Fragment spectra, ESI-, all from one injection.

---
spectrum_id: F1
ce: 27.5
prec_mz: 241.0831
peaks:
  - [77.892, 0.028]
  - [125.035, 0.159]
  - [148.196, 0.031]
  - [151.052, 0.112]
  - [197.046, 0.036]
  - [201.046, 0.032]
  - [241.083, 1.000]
Main product ions: 151.052 C7H7N2O2-, 125.035 C5H5N2O2-. [M-H]- of C10H14N2O5; best candidate, uncertain: Thymidine, Cc1cn(C2CC(O)C(CO)O2)c(=O)[nH]c1=O.
Possible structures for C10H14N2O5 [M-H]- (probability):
  Thymidine, Cc1cn(C2CC(O)C(CO)O2)c(=O)[nH]c1=O 0.53
  Cc1cn(C2CC(O)C(O)CO2)c(=O)[nH]c1=O 0.08
  CC(=O)c1cn(C2CC(O)C(CO)O2)c(=O)[nH]1 0.05
  5-Methyl-3-deoxyuridine, Cc1cn(C2OC(CO)CC2O)c(=O)[nH]c1=O 0.04
  COC1OC(n2cc(C)c(=O)[nH]c2=O)CC1O 0.03
  other 0.27

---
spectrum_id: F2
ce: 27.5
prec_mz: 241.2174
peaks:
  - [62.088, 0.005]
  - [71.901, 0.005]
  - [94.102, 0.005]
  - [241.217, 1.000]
Likely formula C15H30O2 ([M-H]-, ion C15H29O2-).

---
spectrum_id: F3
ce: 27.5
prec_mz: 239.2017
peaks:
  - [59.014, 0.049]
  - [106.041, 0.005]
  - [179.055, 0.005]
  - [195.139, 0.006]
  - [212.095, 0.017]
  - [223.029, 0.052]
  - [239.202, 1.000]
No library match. Formula: undetermined. By mass alone: 59.014 C2H3O2-.

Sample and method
Organism listed for the study: Astragalus membranaceus
Acquired on: Q Exactive
Study: Reference metabolome of Astragalus membranaceus, several tissues, redundant spectra removed
